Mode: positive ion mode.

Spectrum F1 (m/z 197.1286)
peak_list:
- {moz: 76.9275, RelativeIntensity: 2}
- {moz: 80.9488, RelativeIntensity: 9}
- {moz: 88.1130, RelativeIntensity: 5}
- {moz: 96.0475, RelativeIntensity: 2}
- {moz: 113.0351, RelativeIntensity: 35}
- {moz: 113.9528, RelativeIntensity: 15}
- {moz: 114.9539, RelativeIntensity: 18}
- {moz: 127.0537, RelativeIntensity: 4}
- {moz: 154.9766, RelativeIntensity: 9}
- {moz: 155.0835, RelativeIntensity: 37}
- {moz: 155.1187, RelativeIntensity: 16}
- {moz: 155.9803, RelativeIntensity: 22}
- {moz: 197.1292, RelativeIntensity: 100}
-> Best ion formula, uncertain: C10H17N2O2+. A better scan would help confirm this. Retention 950 s.

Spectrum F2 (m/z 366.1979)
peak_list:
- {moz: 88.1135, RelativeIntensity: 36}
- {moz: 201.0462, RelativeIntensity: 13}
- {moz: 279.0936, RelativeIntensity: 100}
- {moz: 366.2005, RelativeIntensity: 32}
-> By mass alone: 88.1135 C5H14N+. Ranked ion formulas (unconfirmed): C25H24N3+ 0.10. Retention 964 s.

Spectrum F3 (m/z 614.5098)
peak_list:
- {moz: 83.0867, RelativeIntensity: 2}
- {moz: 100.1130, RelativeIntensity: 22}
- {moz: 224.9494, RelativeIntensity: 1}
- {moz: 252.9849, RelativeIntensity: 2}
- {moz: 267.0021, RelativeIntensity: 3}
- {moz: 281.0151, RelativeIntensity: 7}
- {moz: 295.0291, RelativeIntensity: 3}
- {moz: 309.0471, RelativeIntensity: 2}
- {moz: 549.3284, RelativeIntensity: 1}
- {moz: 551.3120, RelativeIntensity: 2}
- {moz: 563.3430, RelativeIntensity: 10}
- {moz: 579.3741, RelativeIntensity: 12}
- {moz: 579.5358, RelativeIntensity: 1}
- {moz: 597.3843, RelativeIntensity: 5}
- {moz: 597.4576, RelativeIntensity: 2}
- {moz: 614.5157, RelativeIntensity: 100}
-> By mass alone: 100.1130 C6H14N+, 83.0867 C6H11+. Retention 967 s.

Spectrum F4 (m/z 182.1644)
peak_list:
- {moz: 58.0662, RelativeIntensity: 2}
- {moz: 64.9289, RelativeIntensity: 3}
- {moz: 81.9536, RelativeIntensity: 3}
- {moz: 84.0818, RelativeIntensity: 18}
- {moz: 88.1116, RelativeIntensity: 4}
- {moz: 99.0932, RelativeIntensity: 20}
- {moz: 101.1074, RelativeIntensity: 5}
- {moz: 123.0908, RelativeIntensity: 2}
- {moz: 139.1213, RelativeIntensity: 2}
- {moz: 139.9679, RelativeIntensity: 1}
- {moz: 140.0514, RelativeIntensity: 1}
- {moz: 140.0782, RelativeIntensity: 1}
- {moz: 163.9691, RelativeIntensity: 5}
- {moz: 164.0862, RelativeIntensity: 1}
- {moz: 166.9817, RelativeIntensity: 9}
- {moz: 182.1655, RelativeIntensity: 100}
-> Best ion formula, uncertain: C10H20N3+. Retention 1017 s.

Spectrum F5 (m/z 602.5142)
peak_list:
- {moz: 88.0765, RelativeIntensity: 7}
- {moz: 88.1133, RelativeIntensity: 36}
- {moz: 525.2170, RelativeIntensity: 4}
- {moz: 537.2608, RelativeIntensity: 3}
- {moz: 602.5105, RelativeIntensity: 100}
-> By mass alone: 88.1133 C5H14N+, 88.0765 C4H10NO+. Ranked ion formulas (unconfirmed): C38H68NO4+ 0.54. Retention 1030 s.

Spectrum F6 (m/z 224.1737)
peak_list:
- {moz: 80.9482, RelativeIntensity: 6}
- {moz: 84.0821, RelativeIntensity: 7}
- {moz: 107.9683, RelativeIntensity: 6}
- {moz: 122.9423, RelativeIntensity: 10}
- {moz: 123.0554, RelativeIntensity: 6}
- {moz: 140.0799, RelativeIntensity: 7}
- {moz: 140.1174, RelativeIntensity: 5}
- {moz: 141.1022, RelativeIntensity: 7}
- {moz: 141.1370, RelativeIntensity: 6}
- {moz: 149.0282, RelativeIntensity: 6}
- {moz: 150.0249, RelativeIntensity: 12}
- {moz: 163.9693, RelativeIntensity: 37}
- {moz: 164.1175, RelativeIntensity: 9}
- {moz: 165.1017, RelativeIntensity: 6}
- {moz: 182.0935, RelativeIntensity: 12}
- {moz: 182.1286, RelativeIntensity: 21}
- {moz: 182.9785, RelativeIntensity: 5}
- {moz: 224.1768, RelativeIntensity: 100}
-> Mass differences fit C3H9N to 165.1017. By mass alone: 84.0821 C5H10N+. Commonly read as 84.0821 (lysine or pipecolate immonium), though other structures fit. Retention 1034 s.

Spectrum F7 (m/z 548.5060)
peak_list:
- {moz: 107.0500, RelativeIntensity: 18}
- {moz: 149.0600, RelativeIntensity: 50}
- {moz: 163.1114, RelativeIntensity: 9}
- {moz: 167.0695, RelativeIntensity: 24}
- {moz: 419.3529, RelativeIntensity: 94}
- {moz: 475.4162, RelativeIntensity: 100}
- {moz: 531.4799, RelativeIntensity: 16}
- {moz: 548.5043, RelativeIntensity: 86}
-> Likely Irganox 1076, CCCCCCCCCCCCCCCCCCOC(=O)CCc1cc(C(C)(C)C)c(O)c(C(C)(C)C)c1 or a close isomer (C35H62O3, [M+NH4]+). Likely class: Fatty Acyls. Retention 1056 s.
Peaks: 107.0500: C7H7O+; 149.0600: C9H9O2+; 163.1114: C11H15O+; 419.3529: C27H47O3+; 475.4162: C31H55O3+ (C4H11N lost); 531.4799: C35H63O3+ (NH3 lost); 548.5043: C35H66NO3+ precursor
Possible structures for C35H62O3 [M+NH4]+ (probability): Irganox 1076, CCCCCCCCCCCCCCCCCCOC(=O)CCc1cc(C(C)(C)C)c(O)c(C(C)(C)C)c1 45%; octadecyl 3-(2,3-ditert-butyl-4-hydroxyphenyl)propanoate, CCCCCCCCCCCCCCCCCCOC(=O)CCc1ccc(O)c(C(C)(C)C)c1C(C)(C)C 3%; none of these 52%

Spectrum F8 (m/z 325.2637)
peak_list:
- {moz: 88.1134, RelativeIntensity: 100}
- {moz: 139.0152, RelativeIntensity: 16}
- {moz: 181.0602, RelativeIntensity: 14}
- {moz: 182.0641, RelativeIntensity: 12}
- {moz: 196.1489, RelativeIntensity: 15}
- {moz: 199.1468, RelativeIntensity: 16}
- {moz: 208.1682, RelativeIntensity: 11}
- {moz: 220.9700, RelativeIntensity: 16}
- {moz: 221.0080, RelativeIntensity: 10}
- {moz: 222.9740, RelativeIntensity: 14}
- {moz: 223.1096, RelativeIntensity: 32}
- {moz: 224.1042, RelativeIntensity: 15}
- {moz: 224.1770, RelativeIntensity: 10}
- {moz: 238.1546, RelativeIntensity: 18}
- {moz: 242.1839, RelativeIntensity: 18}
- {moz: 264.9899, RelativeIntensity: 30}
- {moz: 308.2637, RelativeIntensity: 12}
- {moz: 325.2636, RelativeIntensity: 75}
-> By mass alone: 88.1134 C5H14N+. Retention 1062 s.

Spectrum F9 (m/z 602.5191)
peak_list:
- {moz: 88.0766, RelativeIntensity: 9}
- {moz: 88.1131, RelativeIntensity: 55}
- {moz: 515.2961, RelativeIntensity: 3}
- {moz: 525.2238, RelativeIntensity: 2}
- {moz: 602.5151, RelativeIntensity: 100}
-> By mass alone: 88.1131 C5H14N+, 88.0766 C4H10NO+. Retention 1063 s.

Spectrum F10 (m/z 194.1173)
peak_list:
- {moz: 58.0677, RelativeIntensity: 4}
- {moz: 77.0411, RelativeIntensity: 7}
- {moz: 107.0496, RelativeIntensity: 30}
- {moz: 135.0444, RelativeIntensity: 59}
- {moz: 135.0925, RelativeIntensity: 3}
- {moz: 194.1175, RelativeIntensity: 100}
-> Composition C11H16NO2+; not identified further. A better scan would help confirm this. Retention 1066 s.
Peaks: 107.0496: C7H7O+ (C4H9NO lost); 135.0444: C8H7O2+ (C3H9N lost); 194.1175: C11H16NO2+ precursor

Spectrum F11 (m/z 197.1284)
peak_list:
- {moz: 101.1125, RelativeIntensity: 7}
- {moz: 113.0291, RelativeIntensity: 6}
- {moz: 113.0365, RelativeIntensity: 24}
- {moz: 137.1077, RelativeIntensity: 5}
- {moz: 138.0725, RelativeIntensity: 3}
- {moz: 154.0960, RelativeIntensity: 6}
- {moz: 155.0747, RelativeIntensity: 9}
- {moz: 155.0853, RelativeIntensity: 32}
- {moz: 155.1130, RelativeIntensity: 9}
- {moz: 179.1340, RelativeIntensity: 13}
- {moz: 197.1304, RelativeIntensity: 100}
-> Best ion formula, uncertain: C10H17N2O2+. A better scan would help confirm this. Retention 1070 s.

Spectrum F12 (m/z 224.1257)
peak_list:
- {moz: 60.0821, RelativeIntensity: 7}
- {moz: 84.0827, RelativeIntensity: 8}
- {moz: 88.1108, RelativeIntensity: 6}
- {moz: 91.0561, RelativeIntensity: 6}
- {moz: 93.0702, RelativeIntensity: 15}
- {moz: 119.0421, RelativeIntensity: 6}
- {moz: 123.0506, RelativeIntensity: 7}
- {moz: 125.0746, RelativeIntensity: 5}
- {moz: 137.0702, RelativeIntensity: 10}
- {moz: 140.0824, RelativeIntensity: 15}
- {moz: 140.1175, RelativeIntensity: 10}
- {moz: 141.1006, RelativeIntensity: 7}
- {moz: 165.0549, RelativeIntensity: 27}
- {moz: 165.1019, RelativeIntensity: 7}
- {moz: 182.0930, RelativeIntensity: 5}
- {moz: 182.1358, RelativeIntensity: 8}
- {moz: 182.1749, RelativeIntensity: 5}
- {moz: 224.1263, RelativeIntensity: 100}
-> By mass alone: 60.0821 C3H10N+. Retention 1071 s.

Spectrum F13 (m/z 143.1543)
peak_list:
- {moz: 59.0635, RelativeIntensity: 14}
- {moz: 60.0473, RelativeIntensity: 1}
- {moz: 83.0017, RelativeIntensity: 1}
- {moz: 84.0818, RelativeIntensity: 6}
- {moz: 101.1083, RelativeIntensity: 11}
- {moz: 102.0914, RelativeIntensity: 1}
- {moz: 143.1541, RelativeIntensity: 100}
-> Likely formula C8H18N2 ([M+H]+, ion C8H19N2+). Likely class: Organonitrogen compounds. Retention 1078 s.
Peaks: 84.0818: C5H10N+ (C3H9N lost); 101.1083: C5H13N2+ (C3H6 lost); 143.1541: C8H19N2+ precursor
Possible structures for C8H18N2 [M+H]+ (probability): N,N'-di(propan-2-yl)ethene-1,2-diamine, CC(C)NC=CNC(C)C 6%; N,N'-di(propan-2-yl)ethanimidamide, CC(=NC(C)C)NC(C)C 6%; none of these 88%

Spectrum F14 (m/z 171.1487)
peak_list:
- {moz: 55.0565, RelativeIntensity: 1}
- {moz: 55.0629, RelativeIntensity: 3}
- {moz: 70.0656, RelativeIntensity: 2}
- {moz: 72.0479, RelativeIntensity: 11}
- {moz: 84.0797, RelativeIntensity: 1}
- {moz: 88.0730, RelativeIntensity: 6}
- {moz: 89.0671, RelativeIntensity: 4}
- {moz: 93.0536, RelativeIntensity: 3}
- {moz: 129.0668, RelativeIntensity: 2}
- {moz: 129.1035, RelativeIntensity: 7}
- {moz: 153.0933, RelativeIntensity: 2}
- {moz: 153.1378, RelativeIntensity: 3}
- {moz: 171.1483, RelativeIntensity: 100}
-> Best ion formula, uncertain: C9H19N2O+. A better scan would help confirm this. Retention 1078 s.

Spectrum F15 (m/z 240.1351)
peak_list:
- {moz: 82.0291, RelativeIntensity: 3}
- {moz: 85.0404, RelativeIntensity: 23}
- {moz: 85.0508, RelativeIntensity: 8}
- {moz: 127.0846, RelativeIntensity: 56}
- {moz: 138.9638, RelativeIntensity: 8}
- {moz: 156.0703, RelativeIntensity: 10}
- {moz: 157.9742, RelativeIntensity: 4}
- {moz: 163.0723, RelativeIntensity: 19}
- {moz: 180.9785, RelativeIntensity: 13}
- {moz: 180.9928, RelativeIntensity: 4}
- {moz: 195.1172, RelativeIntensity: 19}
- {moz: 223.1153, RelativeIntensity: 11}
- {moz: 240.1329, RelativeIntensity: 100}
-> By mass alone: 85.0404 C3H5N2O+, 82.0291 C4H4NO+. Retention 1079 s.

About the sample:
Run type: pooled QC
Method: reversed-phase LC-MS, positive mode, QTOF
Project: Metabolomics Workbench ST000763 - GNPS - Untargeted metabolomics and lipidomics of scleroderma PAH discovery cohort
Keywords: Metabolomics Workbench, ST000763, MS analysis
